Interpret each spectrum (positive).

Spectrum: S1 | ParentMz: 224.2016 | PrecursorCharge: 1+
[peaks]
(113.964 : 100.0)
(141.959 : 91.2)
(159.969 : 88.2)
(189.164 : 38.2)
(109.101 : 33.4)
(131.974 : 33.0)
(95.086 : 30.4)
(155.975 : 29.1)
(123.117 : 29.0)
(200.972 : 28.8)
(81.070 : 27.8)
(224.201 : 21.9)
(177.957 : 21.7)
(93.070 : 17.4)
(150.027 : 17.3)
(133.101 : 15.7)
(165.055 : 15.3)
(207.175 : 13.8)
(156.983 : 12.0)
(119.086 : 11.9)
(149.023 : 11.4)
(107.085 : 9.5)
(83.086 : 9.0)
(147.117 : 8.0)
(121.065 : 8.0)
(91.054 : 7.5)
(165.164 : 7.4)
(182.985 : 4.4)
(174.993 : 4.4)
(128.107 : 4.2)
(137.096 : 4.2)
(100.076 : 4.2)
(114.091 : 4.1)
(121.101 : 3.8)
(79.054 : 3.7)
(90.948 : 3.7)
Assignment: Tentative composition C14H26NO+. Much of the strong signal is not assigned to this ion. Elutes at 3.9 min.

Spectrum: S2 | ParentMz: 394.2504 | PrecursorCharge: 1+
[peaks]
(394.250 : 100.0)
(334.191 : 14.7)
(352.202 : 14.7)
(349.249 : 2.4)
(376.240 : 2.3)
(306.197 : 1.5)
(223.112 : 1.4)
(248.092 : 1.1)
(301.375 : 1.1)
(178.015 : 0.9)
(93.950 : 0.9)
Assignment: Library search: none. Ranked ion formulas (unconfirmed): C24H32N3O2+, score 0.12. Mass differences fit H2O to 376.240. Elutes at 4.0 min.

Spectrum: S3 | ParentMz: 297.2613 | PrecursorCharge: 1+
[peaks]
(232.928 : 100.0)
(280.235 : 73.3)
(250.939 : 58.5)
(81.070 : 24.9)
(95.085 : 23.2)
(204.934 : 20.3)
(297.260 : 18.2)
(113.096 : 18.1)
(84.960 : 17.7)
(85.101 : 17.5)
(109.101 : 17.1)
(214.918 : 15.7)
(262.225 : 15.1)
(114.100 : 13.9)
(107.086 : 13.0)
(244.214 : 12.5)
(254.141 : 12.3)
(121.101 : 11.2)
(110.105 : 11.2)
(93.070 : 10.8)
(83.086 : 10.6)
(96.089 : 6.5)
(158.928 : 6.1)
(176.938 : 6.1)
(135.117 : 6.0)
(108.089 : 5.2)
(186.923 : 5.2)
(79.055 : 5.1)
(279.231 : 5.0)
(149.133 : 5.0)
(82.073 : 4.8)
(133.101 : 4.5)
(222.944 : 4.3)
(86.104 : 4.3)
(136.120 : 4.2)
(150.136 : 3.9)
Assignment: Tentative composition C18H34NO2+. What was isolated is the M+1 isotope of that ion. Elutes at 4.1 min.

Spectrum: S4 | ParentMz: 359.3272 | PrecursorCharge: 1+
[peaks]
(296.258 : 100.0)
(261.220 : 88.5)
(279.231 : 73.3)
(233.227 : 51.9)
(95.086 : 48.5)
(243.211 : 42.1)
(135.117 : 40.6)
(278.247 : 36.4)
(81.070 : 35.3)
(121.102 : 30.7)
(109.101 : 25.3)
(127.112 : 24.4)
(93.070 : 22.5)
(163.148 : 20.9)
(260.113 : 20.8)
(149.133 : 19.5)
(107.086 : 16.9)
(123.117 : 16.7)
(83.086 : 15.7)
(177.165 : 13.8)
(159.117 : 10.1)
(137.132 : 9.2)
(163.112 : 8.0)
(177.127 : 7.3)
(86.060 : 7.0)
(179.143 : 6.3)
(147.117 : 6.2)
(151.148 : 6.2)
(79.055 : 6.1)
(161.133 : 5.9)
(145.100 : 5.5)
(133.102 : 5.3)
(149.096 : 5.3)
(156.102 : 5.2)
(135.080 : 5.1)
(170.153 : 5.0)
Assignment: Tentative composition C20H43N2O3+. Elutes at 4.1 min.
Peak formulas, by exact mass: 296.258 = C18H34NO2+ (C2H9NO lost); 278.247 = C18H32NO+ (C2H11NO2 lost); 233.227 = C17H29+; 179.143 = C12H19O+; 177.165 = C13H21+; 177.127 = C12H17O+; 170.153 = C10H20NO+; 163.148 = C12H19+; 163.112 = C11H15O+; 161.133 = C12H17+; 159.117 = C12H15+; 156.102 = C8H14NO2+; 151.148 = C11H19+; 149.133 = C11H17+; 149.096 = C10H13O+; 147.117 = C11H15+; 137.132 = C10H17+; 135.117 = C10H15+; 135.080 = C9H11O+; 133.102 = C10H13+; 127.112 = C8H15O+; 123.117 = C9H15+; 121.102 = C9H13+; 109.101 = C8H13+; 107.086 = C8H11+; 95.086 = C7H11+; 93.070 = C7H9+; 86.060 = C4H8NO+; 83.086 = C6H11+; 81.070 = C6H9+; 79.055 = C6H7+

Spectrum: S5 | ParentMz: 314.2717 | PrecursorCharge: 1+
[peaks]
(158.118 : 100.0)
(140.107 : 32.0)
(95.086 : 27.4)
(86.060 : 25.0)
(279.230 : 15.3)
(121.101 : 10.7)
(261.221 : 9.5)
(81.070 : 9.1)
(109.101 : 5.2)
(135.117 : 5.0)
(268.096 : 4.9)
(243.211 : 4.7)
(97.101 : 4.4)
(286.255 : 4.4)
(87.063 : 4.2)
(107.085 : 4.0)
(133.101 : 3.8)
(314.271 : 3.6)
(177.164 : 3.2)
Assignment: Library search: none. No formula scored well. Low-mass fragments fit 109.101 C8H13+, 95.086 C7H11+, 86.060 C4H8NO+, 81.070 C6H9+. Elutes at 4.1 min.

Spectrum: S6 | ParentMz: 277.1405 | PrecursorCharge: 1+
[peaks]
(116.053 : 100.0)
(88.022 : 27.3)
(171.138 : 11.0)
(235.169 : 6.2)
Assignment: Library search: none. Ranked ion formulas (unconfirmed): C12H25N2OS2+, score 0.48. Elutes at 4.2 min.

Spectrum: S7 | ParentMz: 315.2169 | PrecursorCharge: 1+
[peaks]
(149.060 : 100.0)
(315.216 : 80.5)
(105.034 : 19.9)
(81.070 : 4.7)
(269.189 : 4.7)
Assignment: Tentative composition C17H31O5+. The call may need more than this one scan. Elutes at 4.3 min.
Peak formulas, by exact mass: 315.216 = C17H31O5+ precursor; 149.060 = C9H9O2+; 105.034 = C7H5O+; 81.070 = C6H9+

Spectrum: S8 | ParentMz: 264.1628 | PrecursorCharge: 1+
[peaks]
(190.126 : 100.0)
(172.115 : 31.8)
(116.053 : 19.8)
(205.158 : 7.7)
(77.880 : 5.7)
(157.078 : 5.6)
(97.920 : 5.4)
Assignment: Tentative composition C12H26NO3S+. Elutes at 4.4 min.
Peak formulas, by exact mass: 190.126 = C9H20NOS+ (C3H6O2 lost); 172.115 = C9H18NS+ (C3H8O3 lost); 116.053 = C5H10NS+

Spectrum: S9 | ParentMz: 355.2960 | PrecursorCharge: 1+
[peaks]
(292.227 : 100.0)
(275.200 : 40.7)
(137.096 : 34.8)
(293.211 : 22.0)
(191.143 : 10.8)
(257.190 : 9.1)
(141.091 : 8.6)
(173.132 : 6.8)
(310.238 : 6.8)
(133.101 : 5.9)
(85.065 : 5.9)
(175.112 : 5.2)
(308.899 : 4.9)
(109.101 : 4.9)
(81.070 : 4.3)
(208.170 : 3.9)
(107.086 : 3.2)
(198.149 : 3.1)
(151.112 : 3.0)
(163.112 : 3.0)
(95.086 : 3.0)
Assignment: Tentative composition C20H39N2O3+. Another ion of the same compound would help confirm this. Elutes at 4.5 min.
Peak formulas, by exact mass: 310.238 = C18H32NO3+ (C2H7N lost); 292.227 = C18H30NO2+ (C2H9NO lost); 191.143 = C13H19O+; 175.112 = C12H15O+; 173.132 = C13H17+; 141.091 = C8H13O2+; 137.096 = C9H13O+; 133.101 = C10H13+; 109.101 = C8H13+; 85.065 = C5H9O+; 81.070 = C6H9+

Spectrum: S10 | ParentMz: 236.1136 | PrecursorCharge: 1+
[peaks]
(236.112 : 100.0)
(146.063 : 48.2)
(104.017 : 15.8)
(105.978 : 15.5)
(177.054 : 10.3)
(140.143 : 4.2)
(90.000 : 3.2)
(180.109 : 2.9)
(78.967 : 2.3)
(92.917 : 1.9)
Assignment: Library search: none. Ranked ion formulas (unconfirmed): C10H22NOS2+, score 0.78. The first would be C10H21NOS2 as [M+H]+. Under C10H22NOS2+: fragment formulas: 146.063 C6H12NOS+, 140.143 C9H18N+, 105.978 C2H4NS2+, 104.017 C3H6NOS+, 90.000 C2H4NOS+, 78.967 CH3S2+. Elutes at 4.5 min.

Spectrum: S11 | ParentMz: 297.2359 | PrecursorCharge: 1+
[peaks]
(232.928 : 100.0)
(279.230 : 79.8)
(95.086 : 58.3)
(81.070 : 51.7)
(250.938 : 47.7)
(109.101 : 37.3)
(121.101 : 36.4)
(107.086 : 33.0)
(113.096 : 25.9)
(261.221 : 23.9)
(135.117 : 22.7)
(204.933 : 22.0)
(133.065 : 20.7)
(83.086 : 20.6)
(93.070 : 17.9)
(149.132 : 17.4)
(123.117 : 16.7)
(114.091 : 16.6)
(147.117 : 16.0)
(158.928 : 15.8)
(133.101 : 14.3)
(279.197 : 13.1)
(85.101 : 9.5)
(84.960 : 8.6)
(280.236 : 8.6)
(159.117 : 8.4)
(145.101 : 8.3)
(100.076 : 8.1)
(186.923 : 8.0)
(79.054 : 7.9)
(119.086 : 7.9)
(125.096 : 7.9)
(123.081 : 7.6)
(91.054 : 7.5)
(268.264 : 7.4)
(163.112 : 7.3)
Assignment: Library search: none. No formula scored well. Low-mass fragments fit 149.132 C11H17+, 135.117 C10H15+, 123.117 C9H15+, 121.101 C9H13+, 109.101 C8H13+, 107.086 C8H11+, 95.086 C7H11+, 93.070 C7H9+, 91.054 C7H7+, 85.101 C6H13+, 83.086 C6H11+, 81.070 C6H9+, 79.054 C6H7+. Elutes at 4.5 min.

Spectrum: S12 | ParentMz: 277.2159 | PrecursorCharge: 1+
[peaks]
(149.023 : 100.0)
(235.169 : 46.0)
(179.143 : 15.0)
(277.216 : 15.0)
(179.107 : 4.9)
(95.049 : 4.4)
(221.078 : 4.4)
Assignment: The ion is C18H29O2+. A better scan would help confirm this. Elutes at 4.5 min.

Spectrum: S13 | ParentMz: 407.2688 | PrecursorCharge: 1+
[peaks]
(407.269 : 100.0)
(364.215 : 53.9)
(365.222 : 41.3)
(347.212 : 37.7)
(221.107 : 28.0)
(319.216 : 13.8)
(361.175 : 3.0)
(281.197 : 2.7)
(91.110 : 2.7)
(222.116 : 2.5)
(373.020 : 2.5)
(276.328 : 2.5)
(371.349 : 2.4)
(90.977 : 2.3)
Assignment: Tentative composition C26H35N2O2+. Elutes at 4.6 min.
Peak formulas, by exact mass: 407.269 = C26H35N2O2+ precursor; 365.222 = C23H29N2O2+ (C3H6 lost); 364.215 = C23H28N2O2+•; 347.212 = C23H27N2O+ (C3H8O lost); 319.216 = C22H27N2+ (C4H8O2 lost); 221.107 = C15H13N2+
Structure candidates for C26H34N2O2 [M+H]+, most likely first: CC(C)c1c(Nc2ccccc2)cc2c(c1N)CC1C(C)(CCCC1(C)C(=O)O)C2: 0.12; Cc1cc2c(cc1N(CC1CC1)c1ccc(C(=O)O)cc1)C(C)(C)CCN2C(C)C: 0.05; Cc1cc2c(cc1N(CC1CC1)c1ccccc1C(=O)O)C(C)(C)CCN2C(C)C: 0.04; other: 0.79

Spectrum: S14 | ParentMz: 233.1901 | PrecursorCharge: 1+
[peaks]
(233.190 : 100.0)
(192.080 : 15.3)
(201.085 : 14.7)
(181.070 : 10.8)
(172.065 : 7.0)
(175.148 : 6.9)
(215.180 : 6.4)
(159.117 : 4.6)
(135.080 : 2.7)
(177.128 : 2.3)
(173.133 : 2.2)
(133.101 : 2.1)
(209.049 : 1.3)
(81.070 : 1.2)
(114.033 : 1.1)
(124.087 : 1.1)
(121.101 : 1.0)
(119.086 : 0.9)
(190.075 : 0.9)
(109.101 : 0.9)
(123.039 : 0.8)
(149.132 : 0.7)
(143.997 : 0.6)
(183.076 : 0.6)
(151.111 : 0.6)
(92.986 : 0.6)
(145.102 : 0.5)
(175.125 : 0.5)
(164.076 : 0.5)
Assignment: Tentative composition C16H25O+. Elutes at 4.6 min.

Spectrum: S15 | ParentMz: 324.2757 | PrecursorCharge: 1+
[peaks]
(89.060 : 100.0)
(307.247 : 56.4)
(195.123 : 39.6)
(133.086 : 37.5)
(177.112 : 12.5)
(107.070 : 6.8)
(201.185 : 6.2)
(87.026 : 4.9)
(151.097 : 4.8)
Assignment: Likely CCCCCCCCOCCOCCOCCOCCO (C16H34O5, [M+NH4]+). Class: Organooxygen compounds. Elutes at 4.8 min.
Peak formulas, by exact mass: 307.247 = C16H35O5+ (NH3 lost); 195.123 = C8H19O5+ (piece *OCCOCCOCCOCCO); 177.112 = C8H17O4+ (piece *CCOCCOCCOCCO); 151.097 = C6H15O4+ (piece *OCCOCCOCCO); 133.086 = C6H13O3+ (piece *CCOCCOCCO); 107.070 = C4H11O3+ (piece *OCCOCCO); 89.060 = C4H9O2+ (piece *CCOCCO)
Structure candidates for C16H34O5 [M+NH4]+, most likely first: CCCCCCCCOCCOCCOCCOCCO: 0.71; other: 0.29

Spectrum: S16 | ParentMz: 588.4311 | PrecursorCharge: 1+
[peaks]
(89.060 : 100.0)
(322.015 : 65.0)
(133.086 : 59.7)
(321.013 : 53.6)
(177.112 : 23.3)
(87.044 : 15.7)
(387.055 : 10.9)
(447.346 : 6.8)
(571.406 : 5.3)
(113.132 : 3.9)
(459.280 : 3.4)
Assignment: Likely formula C28H58O11 ([M+NH4]+, ion C28H62NO11+). Class: Organooxygen compounds. Elutes at 4.8 min.
Peak formulas, by exact mass: 571.406 = C28H59O11+ (NH3 lost); 177.112 = C8H17O4+; 133.086 = C6H13O3+; 89.060 = C4H9O2+; 87.044 = C4H7O2+
Structure candidates for C28H58O11 [M+NH4]+, most likely first: CCCCCCCCOCCOCCOCCOCCOCCOCCOCCOCCOCCOCCO: 0.35; CCCCC(CC)COCCOCCOCCOCCOCCOCCOCCOCCOCCOCCO: 0.07; other: 0.58

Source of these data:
Sample origin: Amycolatopsis
MS platform: Q-Exactive
Preparation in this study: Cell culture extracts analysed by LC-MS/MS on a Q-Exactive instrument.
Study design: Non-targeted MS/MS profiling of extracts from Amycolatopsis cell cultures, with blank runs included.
Material: cell culture extract
Method: Q-Exactive LC-MS/MS
Title: Amycolatopsis Extracts
Keywords: Amycolatopsis, LC-MS/MS, extracts
